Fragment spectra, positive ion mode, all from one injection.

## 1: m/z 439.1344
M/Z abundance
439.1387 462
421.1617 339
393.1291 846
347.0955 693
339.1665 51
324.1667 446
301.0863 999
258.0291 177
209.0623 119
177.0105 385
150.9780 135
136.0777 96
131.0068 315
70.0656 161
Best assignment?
Precursor loses CH2O2 to 393.1291. Small ions: 70.0656 C4H8N+. Possible markers: 70.0656 (proline immonium). Elutes at 364 s.

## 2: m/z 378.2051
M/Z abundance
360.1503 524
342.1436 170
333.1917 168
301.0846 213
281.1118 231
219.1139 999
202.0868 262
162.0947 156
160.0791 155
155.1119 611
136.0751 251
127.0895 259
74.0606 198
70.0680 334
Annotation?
Small ions: 74.0606 C3H8NO+. Elutes at 359 s.

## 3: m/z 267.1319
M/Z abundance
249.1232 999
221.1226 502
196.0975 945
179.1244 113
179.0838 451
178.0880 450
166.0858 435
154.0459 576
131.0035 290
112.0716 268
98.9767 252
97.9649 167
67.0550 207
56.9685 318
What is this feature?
Precursor loses H2O to 249.1232. Small ions: 67.0550 C5H7+. Elutes at 370 s.

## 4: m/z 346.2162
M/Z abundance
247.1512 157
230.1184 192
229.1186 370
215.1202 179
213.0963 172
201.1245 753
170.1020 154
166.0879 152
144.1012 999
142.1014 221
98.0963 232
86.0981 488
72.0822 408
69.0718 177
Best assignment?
Ion C15H29N4O5+, likely [M+H]+ of C15H28N4O5; structure open. The selected precursor is its M+1 isotope peak. Elutes at 380 s.

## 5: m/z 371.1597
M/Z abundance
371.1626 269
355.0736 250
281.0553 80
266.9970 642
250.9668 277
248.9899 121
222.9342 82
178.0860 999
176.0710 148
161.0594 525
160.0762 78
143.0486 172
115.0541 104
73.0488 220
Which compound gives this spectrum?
Small ions: 115.0541 C9H7+. Elutes at 380 s.

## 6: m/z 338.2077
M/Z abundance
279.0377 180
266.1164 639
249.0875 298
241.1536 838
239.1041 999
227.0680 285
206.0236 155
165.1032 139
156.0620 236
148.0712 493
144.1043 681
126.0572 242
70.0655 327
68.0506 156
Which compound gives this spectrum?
Ion C17H28N3O4+, likely [M+H]+ of C17H27N3O4; structure open. This scan alone may not settle the call. Elutes at 359 s.
Possible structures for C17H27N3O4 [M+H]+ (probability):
CCOC(=O)C1CCCN1C(=O)C1CCCN1C(=O)C1CCCN1 (in silico), p=0.12
other, p=0.88
Annotated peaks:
68.0506 = C4H6N+
70.0655 = C4H8N+
148.0712 = C4H10N3O3+
165.1032 = C9H13N2O+
239.1041 = C11H15N2O4+
241.1536 = C12H21N2O3+

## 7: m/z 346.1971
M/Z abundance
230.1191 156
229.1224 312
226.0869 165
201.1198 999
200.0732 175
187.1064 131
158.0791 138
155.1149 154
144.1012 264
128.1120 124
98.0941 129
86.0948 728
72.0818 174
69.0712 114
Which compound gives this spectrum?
Small ions: 72.0818 C4H10N+. Elutes at 377 s.

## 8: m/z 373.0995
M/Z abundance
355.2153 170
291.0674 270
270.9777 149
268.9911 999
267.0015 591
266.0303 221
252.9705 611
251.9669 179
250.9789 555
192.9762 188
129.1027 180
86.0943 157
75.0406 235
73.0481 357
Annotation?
No annotation. Elutes at 372 s.

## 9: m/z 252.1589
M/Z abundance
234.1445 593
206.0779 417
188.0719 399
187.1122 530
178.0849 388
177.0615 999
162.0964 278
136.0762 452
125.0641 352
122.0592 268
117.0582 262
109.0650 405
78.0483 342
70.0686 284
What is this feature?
No confident match or formula. Elutes at 373 s.

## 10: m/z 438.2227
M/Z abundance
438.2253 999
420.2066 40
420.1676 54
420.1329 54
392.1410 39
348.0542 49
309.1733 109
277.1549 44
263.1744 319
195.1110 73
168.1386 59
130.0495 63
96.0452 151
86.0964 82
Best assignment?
Small ions: 130.0495 C5H8NO3+, 96.0452 C5H6NO+, 86.0964 C5H12N+. Possible markers: 86.0964 (leucine or isoleucine immonium). Elutes at 379 s.

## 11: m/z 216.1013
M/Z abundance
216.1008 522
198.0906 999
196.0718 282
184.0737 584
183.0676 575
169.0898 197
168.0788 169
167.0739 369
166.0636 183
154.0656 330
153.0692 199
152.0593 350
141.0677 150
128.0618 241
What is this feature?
Precursor loses H2O to 198.0906. Elutes at 370 s.

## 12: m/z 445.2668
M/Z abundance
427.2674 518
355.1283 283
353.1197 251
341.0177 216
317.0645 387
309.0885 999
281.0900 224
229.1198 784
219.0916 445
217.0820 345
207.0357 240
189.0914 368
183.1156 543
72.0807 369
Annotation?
Tentative composition C20H37N4O7+. This spectrum alone may not be enough to confirm it. Elutes at 359 s.

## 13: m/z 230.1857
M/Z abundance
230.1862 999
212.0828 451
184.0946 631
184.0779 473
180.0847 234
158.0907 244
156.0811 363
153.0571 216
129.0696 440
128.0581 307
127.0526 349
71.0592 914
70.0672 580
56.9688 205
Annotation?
Unknown. Elutes at 373 s.

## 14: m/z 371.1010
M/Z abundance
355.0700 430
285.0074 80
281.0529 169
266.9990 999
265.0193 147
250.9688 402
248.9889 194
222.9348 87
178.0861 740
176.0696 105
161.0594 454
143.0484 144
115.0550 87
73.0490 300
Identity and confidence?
Small ions: 115.0550 C9H7+. Elutes at 377 s.

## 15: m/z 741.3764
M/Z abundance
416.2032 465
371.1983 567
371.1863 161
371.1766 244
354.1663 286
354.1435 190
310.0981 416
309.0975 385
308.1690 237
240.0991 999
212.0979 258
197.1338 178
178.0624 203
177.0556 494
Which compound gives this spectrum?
Unknown. Elutes at 367 s.

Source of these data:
Source given for the study: vinegar
MS platform: Agilent 5977B,  TripleTOF5600
Run details: material: commercial vinegar
Study: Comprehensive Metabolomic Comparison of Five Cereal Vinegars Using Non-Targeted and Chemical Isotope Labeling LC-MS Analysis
